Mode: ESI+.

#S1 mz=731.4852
**Dominant (>20%)** 195.005
**Intermediate (5-20%)** 537.491	731.492 [precursor]	622.031	111.078 [C5H12NaO+]	194.087	313.264	141.165 [C10H21+]	289.999	358.951
Annotation?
Ion C37H73NaO10P+, likely [M+Na]+ of C37H73O10P; structure open. Likely class: Glycerophospholipids. Estimated probability 0.77. RT 6.2 min.

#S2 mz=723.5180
**Dominant (>20%)** 551.507 [C35H67O4+]	552.504
**Intermediate (5-20%)** 313.271	537.500	104.075	95.088	299.265	551.412	123.115	399.147
What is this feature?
Ion C38H76O10P+, likely [M+H]+ of C38H75O10P; structure open. Likely class: Glycerophospholipids. Estimated probability 0.90. RT 6.7 min.

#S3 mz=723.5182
**Dominant (>20%)** 551.505 [C35H67O4+]	552.507	239.238 [C16H31O+]	537.486	313.268
**Intermediate (5-20%)** 151.153	537.438	109.101 [C8H13+]	137.133 [C10H17+]	267.272
What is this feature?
Best ion formula, uncertain: C38H76O10P+. Likely class: Glycerophospholipids. Estimated probability 0.66. RT 6.8 min.

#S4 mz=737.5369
**Dominant (>20%)** 565.519 [C36H69O4+]
**Intermediate (5-20%)** 198.972	566.521	195.000	97.103	551.510 [C35H67O4+]	659.411	300.252	137.136	99.088
Which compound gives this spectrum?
Best ion formula, uncertain: C39H78O10P+. RT 6.9 min.

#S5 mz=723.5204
**Dominant (>20%)** 551.504 [C35H67O4+]	552.509	537.486	239.238 [C16H31O+]
**Intermediate (5-20%)** 313.278	151.152	316.208	551.452	185.081 [C9H13O4+]	155.009
Which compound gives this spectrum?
Best ion formula, uncertain: C38H76O10P+. RT 6.9 min.

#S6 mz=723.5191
**Dominant (>20%)** 551.499	552.508	537.495
**Intermediate (5-20%)** 553.510	299.265	239.233	109.108	211.206 [C14H27O+]	105.070 [C8H9+]	314.269
Which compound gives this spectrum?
Ion C38H76O10P+, likely [M+H]+ of C38H75O10P; structure open. Likely class: Glycerophospholipids. A better scan would help confirm this. Estimated probability 0.82. RT 7.0 min.

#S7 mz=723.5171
**Dominant (>20%)** 551.496	552.501	239.235	313.270
**Intermediate (5-20%)** 155.014	109.103 [C8H13+]	537.480	95.084	137.131	111.118 [C8H15+]
Best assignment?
Best ion formula, uncertain: C38H76O10P+. RT 7.0 min.

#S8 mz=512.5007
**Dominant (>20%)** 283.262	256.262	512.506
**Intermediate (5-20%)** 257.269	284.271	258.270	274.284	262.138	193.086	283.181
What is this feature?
Best ion formula, uncertain: C32H66NO3+. A better scan would help confirm this. RT 7.0 min.

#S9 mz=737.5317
**Dominant (>20%)** 565.523 [C36H69O4+]	198.973	566.520
**Intermediate (5-20%)** 567.522	123.118 [C9H15+]	239.229	226.221	313.270	267.259	299.264
Which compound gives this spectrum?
Best ion formula, uncertain: C39H78O10P+. RT 7.0 min.

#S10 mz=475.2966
**Dominant (>20%)** 251.046 [C12H12O4P+]	307.111 [C16H20O4P+]	363.165	252.048
**Intermediate (5-20%)** 364.170	308.111	210.971	186.007	419.244	123.083
Annotation?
Ion C28H44O4P+, likely [M+H]+ of C28H43O4P; structure open. Likely class: Organic phosphoric acids and derivatives. Estimated probability 0.88. RT 7.1 min.
Candidates for C28H43O4P [M+H]+, with the chance of each: bis(2,4-ditert-butylphenyl) hydrogen phosphate, CC(C)(C)c1ccc(OP(=O)(O)Oc2ccc(C(C)(C)C)cc2C(C)(C)C)c(C(C)(C)C)c1: 0.30 | bis(2,6-ditert-butylphenyl) hydrogen phosphate, CC(C)(C)c1cccc(C(C)(C)C)c1OP(=O)(O)Oc1c(C(C)(C)C)cccc1C(C)(C)C: 0.07 | CC(C)(C)CC(C)(C)c1ccc(OP(=O)(O)Oc2ccc(C(C)(C)CC(C)(C)C)cc2)cc1: 0.04 | bis(3,5-ditert-butylphenyl) hydrogen phosphate, CC(C)(C)c1cc(OP(=O)(O)Oc2cc(C(C)(C)C)cc(C(C)(C)C)c2)cc(C(C)(C)C)c1: 0.03 | not listed: 0.56

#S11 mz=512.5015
**Dominant (>20%)** 256.263 [C16H34NO+]	283.263 [C18H35O2+]	512.505 [precursor]	284.265
**Intermediate (5-20%)** 257.266	274.275 [C16H36NO2+]	102.099	257.229 [C19H29+]
**Minor (<5%)** 228.228	341.312
What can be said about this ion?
Ion formula C32H66NO3+; adduct and structure open. A better scan would help confirm this. Estimated probability 0.92. RT 7.2 min.

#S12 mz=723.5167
**Dominant (>20%)** 551.503 [C35H67O4+]	552.507
**Intermediate (5-20%)** 537.480	313.273 [C19H37O3+]	95.090	239.243	553.503	194.997	109.104	565.523 [C36H69O4+]
Identity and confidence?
Best ion formula, uncertain: C38H76O10P+. RT 7.5 min.

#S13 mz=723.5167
**Dominant (>20%)** 551.502	552.502
**Intermediate (5-20%)** 109.105	239.238 [C16H31O+]	537.483	553.509	313.272 [C19H37O3+]	299.254	111.120	211.205 [C14H27O+]
Which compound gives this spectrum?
Best ion formula, uncertain: C38H76O10P+. RT 7.6 min.

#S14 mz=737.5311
**Dominant (>20%)** 565.519 [C36H69O4+]	198.974	566.520
**Intermediate (5-20%)** 109.104	551.507 [C35H67O4+]	216.986	239.230	299.255	267.261	95.091
Best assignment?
Ion C39H78O10P+, likely [M+H]+ of C39H77O10P; structure open. Likely class: Glycerophospholipids. Estimated probability 0.80. RT 7.6 min.

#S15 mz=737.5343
**Dominant (>20%)** 565.515	566.521	198.974
**Intermediate (5-20%)** 551.509 [C35H67O4+]	267.267 [C18H35O+]	381.300 [C23H41O4+]	313.269	299.260 [C18H35O3+]	567.538 [C36H71O4+]	523.462
Which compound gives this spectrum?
Ion C39H78O10P+, likely [M+H]+ of C39H77O10P; structure open. Likely class: Glycerophospholipids. Estimated probability 0.74. RT 7.9 min.

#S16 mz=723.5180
**Dominant (>20%)** 551.503 [C35H67O4+]	552.511	109.106
**Intermediate (5-20%)** 313.273 [C19H37O3+]	95.091	239.239 [C16H31O+]	299.259 [C18H35O3+]	553.503	155.013	327.289 [C20H39O3+]
What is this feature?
Best ion formula, uncertain: C38H76O10P+. RT 8.0 min.

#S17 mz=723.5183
**Dominant (>20%)** 551.502	552.505
**Intermediate (5-20%)** 239.235	313.276 [C19H37O3+]	95.089	109.105	327.290 [C20H39O3+]	537.492 [C34H65O4+]	111.122	123.119
What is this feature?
Best ion formula, uncertain: C38H76O10P+. RT 8.0 min.

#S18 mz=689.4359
**Dominant (>20%)** 195.004 [C3H9NaO6P+]
**Intermediate (5-20%)** 551.504	495.430	176.992 [C3H7NaO5P+]	686.465	496.444	537.482	211.202	181.077	523.472
What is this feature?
Ion C34H67NaO10P+, likely [M+Na]+ of C34H67O10P; structure open. Likely class: Glycerophospholipids. Estimated probability 0.90. RT 8.3 min.

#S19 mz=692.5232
**Dominant (>20%)** 537.483	195.003	538.487	523.470 [C33H63O4+]
**Intermediate (5-20%)** 95.090	551.496	137.136	109.105	539.487	111.122
What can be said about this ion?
Tentatively the lipid PE 32:0 (C37H74NO8P, [M+H]+). Estimated probability 0.52. RT 8.5 min.

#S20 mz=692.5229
**Dominant (>20%)** 537.485	538.490
**Intermediate (5-20%)** 195.004 [C5H8O6P+]	523.474 [C33H63O4+]	95.089	109.106	539.490	551.498	137.134 [C10H17+]	123.118 [C9H15+]
What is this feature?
Best ion formula, uncertain: C37H75NO8P+. Estimated probability 0.54. RT 8.6 min.

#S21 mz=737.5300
**Dominant (>20%)** 565.520 [C36H69O4+]	566.521	551.501
**Intermediate (5-20%)** 198.975	109.104	239.237 [C16H31O+]	225.219	341.300	552.502	313.265
Best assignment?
Ion C39H78O10P+, likely [M+H]+ of C39H77O10P; structure open. Likely class: Glycerophospholipids. Estimated probability 0.75. RT 8.7 min.

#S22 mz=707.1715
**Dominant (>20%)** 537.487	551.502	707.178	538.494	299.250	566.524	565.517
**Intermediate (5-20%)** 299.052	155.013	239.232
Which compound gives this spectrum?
Reads as siloxane background ion. A better scan would help confirm this. Estimated probability 0.92. RT 8.7 min.

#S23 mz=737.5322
**Dominant (>20%)** 565.515	551.498	566.516
**Intermediate (5-20%)** 198.975	225.219	552.505	267.265	299.260 [C18H35O3+]	109.102 [C8H13+]	327.290 [C20H39O3+]
What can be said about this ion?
Ion C39H78O10P+, likely [M+H]+ of C39H77O10P; structure open. Likely class: Glycerophospholipids. Estimated probability 0.82. RT 8.7 min.

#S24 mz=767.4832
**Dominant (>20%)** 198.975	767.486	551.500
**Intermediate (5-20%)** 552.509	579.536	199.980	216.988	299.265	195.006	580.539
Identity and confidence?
Best ion formula, uncertain: C40H73NaO10P+. RT 8.7 min.

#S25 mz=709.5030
**Dominant (>20%)** 537.486 [C34H65O4+]	538.483	551.504 [C35H67O4+]
**Intermediate (5-20%)** 95.089	565.519 [C36H69O4+]	123.119	523.465	299.254	239.236 [C16H31O+]	109.103 [C8H13+]
Annotation?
Ion C37H74O10P+, likely [M+H]+ of C37H73O10P; structure open. Estimated probability 0.74. RT 8.8 min.

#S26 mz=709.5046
**Dominant (>20%)** 537.488 [C34H65O4+]	538.489	299.254
**Intermediate (5-20%)** 313.272 [C19H37O3+]	225.212	207.209	565.498 [C32H70O5P+]	123.118 [C9H15+]	565.534	552.517
Which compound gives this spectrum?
Ion C37H74O10P+, likely [M+H]+ of C37H73O10P; structure open. Likely class: Glycerophospholipids. Estimated probability 0.89. RT 8.8 min.

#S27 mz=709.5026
**Dominant (>20%)** 537.487 [C34H65O4+]	538.494	109.106
**Intermediate (5-20%)** 137.134 [C10H17+]	111.118 [C8H15+]	299.263	551.500	565.510	566.511	230.144
Which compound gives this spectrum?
Ion C37H74O10P+, likely [M+H]+ of C37H73O10P; structure open. Estimated probability 0.74. RT 8.9 min.

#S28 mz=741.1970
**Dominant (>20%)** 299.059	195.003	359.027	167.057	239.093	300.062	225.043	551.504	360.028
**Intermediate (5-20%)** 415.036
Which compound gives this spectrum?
Reads as siloxane background ion. A better scan would help confirm this. Estimated probability 0.93. RT 9.0 min.

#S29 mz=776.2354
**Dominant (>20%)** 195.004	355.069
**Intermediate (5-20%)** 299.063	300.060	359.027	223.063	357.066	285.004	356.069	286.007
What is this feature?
Reads as siloxane background ion. A better scan would help confirm this. Estimated probability 0.93. RT 9.1 min.

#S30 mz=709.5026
**Dominant (>20%)** 537.488 [C34H65O4+]	538.486	313.273 [C19H37O3+]
**Intermediate (5-20%)** 109.106	151.151	299.257 [C18H35O3+]	523.460	207.211 [C15H27+]	137.134 [C10H17+]	95.086 [C7H11+]
Annotation?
Ion C37H74O10P+, likely [M+H]+ of C37H73O10P; structure open. Likely class: Glycerophospholipids. Estimated probability 0.74. RT 9.1 min.

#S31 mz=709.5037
**Dominant (>20%)** 537.491 [C34H65O4+]	538.494	109.105
**Intermediate (5-20%)** 313.266	95.091	123.119	151.151	97.106	239.234	179.072 [C10H11O3+]
What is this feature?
Ion C37H74O10P+, likely [M+H]+ of C37H73O10P; structure open. Likely class: Glycerophospholipids. Estimated probability 0.74. RT 9.1 min.

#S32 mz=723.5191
**Dominant (>20%)** 551.501	552.508
**Intermediate (5-20%)** 537.487 [C34H65O4+]	109.106	313.273 [C19H37O3+]	239.236 [C16H31O+]	95.093	553.501	198.976
**Minor (<5%)** 123.118 [C9H15+]
Which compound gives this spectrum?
Best ion formula, uncertain: C38H76O10P+. RT 9.1 min.

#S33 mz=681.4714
**Dominant (>20%)** 509.455 [C32H61O4+]	119.089	510.452	538.487	95.092	211.206 [C14H27O+]
**Intermediate (5-20%)** 523.477 [C33H63O4+]	537.487 [C34H65O4+]	524.468	225.221 [C15H29O+]
Best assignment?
Best ion formula, uncertain: C35H70O10P+. RT 9.4 min.

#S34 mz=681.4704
**Dominant (>20%)** 509.456 [C32H61O4+]	537.480	510.457	111.121
**Intermediate (5-20%)** 299.249	95.091	123.116 [C9H15+]	211.201	538.497	313.274 [C19H37O3+]
Identity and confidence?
Ion C35H70O10P+, likely [M+H]+ of C35H69O10P; structure open. Likely class: Glycerophospholipids. Estimated probability 0.74. RT 9.4 min.

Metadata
Mass spectrometer: maXis
Sample metadata: run type: blank
Title: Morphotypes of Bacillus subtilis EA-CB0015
